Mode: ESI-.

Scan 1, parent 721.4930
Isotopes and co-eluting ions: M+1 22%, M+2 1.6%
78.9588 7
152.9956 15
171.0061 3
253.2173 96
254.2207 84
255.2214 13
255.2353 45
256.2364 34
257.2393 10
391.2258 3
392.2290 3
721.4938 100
The ion is C38H72O10P-. The selected precursor is its M+2 isotope peak. RT 701 s. CE 35.

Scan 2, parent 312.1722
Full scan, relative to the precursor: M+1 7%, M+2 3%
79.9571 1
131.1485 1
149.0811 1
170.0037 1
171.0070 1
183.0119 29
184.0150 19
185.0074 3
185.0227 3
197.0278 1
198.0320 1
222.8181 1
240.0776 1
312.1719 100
Likely formula C17H28O3S ([M-H]-, ion C17H27O3S-). Likely class: Benzene and substituted derivatives. The selected precursor is its M+1 isotope peak. Estimated probability 0.93. RT 698 s. CE 35.

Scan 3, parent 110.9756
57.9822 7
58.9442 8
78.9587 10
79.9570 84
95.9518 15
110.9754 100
Probably not a sample metabolite as such: magnesium adduct ion, MgC3H3OS-. Estimated probability 0.68. RT 699 s. CE 35.

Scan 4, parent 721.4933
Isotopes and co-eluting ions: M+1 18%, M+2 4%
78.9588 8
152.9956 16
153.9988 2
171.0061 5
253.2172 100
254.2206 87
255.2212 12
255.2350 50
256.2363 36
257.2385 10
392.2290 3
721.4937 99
The ion is C38H72O10P-. The selected precursor is its M+2 isotope peak. RT 695 s. CE 35.

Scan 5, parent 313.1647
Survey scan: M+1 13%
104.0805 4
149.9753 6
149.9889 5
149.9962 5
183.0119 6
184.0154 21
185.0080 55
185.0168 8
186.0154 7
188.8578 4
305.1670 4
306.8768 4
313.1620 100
Ion formula probably C17H27O3S-. The selected precursor is its M+2 isotope peak. RT 699 s. CE 35.

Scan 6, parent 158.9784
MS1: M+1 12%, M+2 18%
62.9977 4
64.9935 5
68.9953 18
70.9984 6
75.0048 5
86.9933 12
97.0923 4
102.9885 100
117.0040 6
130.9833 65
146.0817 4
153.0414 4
Probably not a sample metabolite as such: magnesium adduct ion, MgC3H3O6-. Estimated probability 0.86. RT 702 s. CE 35.

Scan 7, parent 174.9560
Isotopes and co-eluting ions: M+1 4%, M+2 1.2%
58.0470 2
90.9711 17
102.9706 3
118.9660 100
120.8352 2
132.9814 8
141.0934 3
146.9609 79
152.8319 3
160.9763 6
Probably not a sample metabolite as such: calcium adduct ion, CaC3H3O6-. Estimated probability 0.89. RT 696 s. CE 35.

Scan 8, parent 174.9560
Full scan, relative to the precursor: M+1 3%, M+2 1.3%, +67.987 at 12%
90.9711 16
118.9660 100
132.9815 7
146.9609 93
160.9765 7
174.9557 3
Probably not a sample metabolite as such: calcium adduct ion, CaC3H3O6-. Estimated probability 0.89. RT 707 s. CE 35.

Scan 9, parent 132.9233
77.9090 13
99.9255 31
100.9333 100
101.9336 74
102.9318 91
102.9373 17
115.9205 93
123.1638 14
Likely inorganic or metal-containing ion. Estimated probability 0.80. RT 697 s. CE 35.

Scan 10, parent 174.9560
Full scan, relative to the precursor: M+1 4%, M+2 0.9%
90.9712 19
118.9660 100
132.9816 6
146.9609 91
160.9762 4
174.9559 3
Probably not a sample metabolite as such: calcium adduct ion, CaC3H3O6-. Estimated probability 0.89. RT 702 s. CE 35.

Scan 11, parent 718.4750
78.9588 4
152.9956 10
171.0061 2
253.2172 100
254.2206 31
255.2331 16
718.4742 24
Ion formula probably C38H70O10P-. RT 697 s. CE 35.

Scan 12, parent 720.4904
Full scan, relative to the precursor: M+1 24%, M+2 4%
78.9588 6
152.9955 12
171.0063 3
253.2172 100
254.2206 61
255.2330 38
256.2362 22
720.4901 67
Ion formula probably C38H72O10P-. RT 695 s. CE 35.

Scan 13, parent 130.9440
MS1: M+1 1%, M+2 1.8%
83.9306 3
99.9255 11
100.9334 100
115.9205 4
Likely inorganic or metal-containing ion. Estimated probability 0.80. RT 696 s. CE 35.

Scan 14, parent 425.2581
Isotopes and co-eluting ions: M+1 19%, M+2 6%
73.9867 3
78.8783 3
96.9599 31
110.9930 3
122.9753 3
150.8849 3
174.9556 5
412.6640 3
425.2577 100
Likely formula C20H42O7S ([M-H]-, ion C20H41O7S-). Estimated probability 0.72. RT 708 s. CE 35.
Chance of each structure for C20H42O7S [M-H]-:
- 2-[2-(2-tetradecoxyethoxy)ethoxy]ethyl hydrogen sulfate, CCCCCCCCCCCCCCOCCOCCOCCOS(=O)(=O)O: 0.43
- something else: 0.57
Annotated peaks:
- m/z 96.9599 HO4S-
- m/z 110.9930 CH3O6-
- m/z 122.9753 C2H3O4S-
- m/z 425.2577 precursor

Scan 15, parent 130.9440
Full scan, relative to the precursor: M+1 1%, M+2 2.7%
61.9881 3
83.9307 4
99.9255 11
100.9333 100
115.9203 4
Likely inorganic or metal-containing ion. Estimated probability 0.80. RT 707 s. CE 35.

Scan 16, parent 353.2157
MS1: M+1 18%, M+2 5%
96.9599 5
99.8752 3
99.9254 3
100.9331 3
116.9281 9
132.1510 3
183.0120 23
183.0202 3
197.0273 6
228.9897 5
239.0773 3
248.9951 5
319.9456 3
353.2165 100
Likely formula C20H34O3S ([M-H]-, ion C20H33O3S-). RT 704 s. CE 35.

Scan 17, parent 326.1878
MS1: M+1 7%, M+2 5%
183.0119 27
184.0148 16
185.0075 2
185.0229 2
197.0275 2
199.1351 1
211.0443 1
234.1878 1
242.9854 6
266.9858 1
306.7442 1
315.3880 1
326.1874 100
[M-H]- of C18H30O3S; a weak lead is 4-dodecan-6-ylbenzenesulfonic acid, CCCCCCC(CCCCC)c1ccc(S(=O)(=O)O)cc1 or something close to it. Likely class: Benzene and substituted derivatives. The selected precursor is its M+1 isotope peak. Estimated probability 0.51. RT 704 s. CE 35.

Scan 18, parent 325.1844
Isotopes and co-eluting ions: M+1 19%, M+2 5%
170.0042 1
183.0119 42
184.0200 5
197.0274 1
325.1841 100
[M-H]- of C18H30O3S; a weak lead is 4-dodecan-6-ylbenzenesulfonic acid, CCCCCCC(CCCCC)c1ccc(S(=O)(=O)O)cc1 or something close to it. Likely class: Benzene and substituted derivatives. Estimated probability 0.52. RT 703 s. CE 35.
Chance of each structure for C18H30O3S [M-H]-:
- 4-dodecan-3-ylbenzenesulfonic acid, CCCCCCCCCC(CC)c1ccc(S(=O)(=O)O)cc1: 0.30
- 4-dodecan-2-ylbenzenesulfonic acid, CCCCCCCCCCC(C)c1ccc(S(=O)(=O)O)cc1: 0.09
- 4-dodecan-6-ylbenzenesulfonic acid, CCCCCCC(CCCCC)c1ccc(S(=O)(=O)O)cc1: 0.03
- 4-(4,6,8-trimethylnonan-3-yl)benzenesulfonic acid, CCC(c1ccc(S(=O)(=O)O)cc1)C(C)CC(C)CC(C)C: 0.03
- something else: 0.55
Annotated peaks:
- m/z 183.0119 C8H7O3S-
- m/z 184.0200 C8H8O3S-•
- m/z 325.1841 precursor

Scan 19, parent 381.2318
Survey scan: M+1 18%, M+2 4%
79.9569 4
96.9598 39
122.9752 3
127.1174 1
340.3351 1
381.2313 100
[M-H]- of C18H38O6S; a weak lead is 2-(2-tetradecoxyethoxy)ethyl hydrogen sulfate, CCCCCCCCCCCCCCOCCOCCOS(=O)(=O)O or something close to it. Likely class: Organic sulfuric acids and derivatives. Estimated probability 0.60. RT 696 s. CE 35.
Chance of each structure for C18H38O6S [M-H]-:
- 2-(2-tetradecoxyethoxy)ethyl hydrogen sulfate, CCCCCCCCCCCCCCOCCOCCOS(=O)(=O)O: 0.60
- something else: 0.40
Annotated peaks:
- m/z 96.9598 HO4S-
- m/z 122.9752 C2H3O4S-
- m/z 381.2313 precursor

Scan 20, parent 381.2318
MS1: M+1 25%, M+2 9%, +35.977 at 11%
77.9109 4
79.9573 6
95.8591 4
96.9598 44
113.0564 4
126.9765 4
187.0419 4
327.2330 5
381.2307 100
[M-H]- of C18H38O6S; a weak lead is 2-(2-tetradecoxyethoxy)ethyl hydrogen sulfate, CCCCCCCCCCCCCCOCCOCCOS(=O)(=O)O or something close to it. Likely class: Organic sulfuric acids and derivatives. This scan alone may not settle the call. Estimated probability 0.54. RT 702 s. CE 35.
Chance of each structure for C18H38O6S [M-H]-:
- 2-(2-tetradecoxyethoxy)ethyl hydrogen sulfate, CCCCCCCCCCCCCCOCCOCCOS(=O)(=O)O: 0.54
- something else: 0.46
Annotated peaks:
- m/z 96.9598 HO4S-
- m/z 381.2307 precursor

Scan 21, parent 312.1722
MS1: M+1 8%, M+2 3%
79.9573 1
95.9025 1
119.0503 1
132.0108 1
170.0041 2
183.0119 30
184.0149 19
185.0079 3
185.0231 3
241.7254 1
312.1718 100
Likely formula C17H28O3S ([M-H]-, ion C17H27O3S-). Likely class: Benzene and substituted derivatives. The selected precursor is its M+1 isotope peak. Estimated probability 0.93. RT 704 s. CE 35.

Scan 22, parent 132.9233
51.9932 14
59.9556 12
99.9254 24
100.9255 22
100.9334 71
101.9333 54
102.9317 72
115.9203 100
Likely inorganic or metal-containing ion. Estimated probability 0.80. RT 708 s. CE 35.

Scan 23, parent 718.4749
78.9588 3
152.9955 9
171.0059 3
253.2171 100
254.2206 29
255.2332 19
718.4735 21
Ion formula probably C38H70O10P-. RT 707 s. CE 35.

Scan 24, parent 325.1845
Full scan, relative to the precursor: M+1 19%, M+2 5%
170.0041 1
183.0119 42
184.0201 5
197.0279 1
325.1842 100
[M-H]- of C18H30O3S; a weak lead is 4-dodecan-6-ylbenzenesulfonic acid, CCCCCCC(CCCCC)c1ccc(S(=O)(=O)O)cc1 or something close to it. Likely class: Benzene and substituted derivatives. Estimated probability 0.52. RT 698 s. CE 35.
Chance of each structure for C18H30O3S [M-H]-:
- 4-dodecan-3-ylbenzenesulfonic acid, CCCCCCCCCC(CC)c1ccc(S(=O)(=O)O)cc1: 0.30
- 4-dodecan-2-ylbenzenesulfonic acid, CCCCCCCCCCC(C)c1ccc(S(=O)(=O)O)cc1: 0.09
- 4-dodecan-6-ylbenzenesulfonic acid, CCCCCCC(CCCCC)c1ccc(S(=O)(=O)O)cc1: 0.03
- 4-(4,6,8-trimethylnonan-3-yl)benzenesulfonic acid, CCC(c1ccc(S(=O)(=O)O)cc1)C(C)CC(C)CC(C)C: 0.03
- something else: 0.55
Annotated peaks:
- m/z 183.0119 C8H7O3S-
- m/z 184.0201 C8H8O3S-•
- m/z 325.1842 precursor

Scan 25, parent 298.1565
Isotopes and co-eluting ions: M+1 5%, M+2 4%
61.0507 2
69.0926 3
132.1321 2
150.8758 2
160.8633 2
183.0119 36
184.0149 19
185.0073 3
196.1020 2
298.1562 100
Likely formula C16H26O3S ([M-H]-, ion C16H25O3S-). Likely class: Benzene and substituted derivatives. The selected precursor is its M+1 isotope peak. Estimated probability 0.93. RT 697 s. CE 35.

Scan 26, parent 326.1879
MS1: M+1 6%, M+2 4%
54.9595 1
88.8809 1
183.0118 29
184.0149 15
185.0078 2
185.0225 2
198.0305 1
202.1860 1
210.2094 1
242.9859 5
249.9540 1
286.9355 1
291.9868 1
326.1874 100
[M-H]- of C18H30O3S; a weak lead is 4-dodecan-6-ylbenzenesulfonic acid, CCCCCCC(CCCCC)c1ccc(S(=O)(=O)O)cc1 or something close to it. Likely class: Benzene and substituted derivatives. The selected precursor is its M+1 isotope peak. Estimated probability 0.51. RT 698 s. CE 35.

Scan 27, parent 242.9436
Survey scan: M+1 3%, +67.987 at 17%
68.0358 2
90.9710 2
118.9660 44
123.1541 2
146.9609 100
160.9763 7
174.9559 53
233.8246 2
Likely inorganic or metal-containing ion. Estimated probability 0.80. RT 706 s. CE 35.

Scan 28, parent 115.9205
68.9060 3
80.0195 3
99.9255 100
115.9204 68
Likely inorganic or metal-containing ion. This scan alone may not settle the call. Estimated probability 0.78. RT 698 s. CE 35.

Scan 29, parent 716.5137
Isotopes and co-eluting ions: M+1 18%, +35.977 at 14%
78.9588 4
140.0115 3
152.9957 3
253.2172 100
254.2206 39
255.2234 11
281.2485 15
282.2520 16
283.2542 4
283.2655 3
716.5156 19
Ion formula probably C39H73NO8P-. The selected precursor is its M+2 isotope peak. Estimated probability 0.52. RT 703 s. CE 35.

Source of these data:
Source: Vibrio cholerae
Mass spectrometer: Thermo Fusion Orbitrap
Strain: N16961 background
Method: rp neg
Material: bacterial cells
Data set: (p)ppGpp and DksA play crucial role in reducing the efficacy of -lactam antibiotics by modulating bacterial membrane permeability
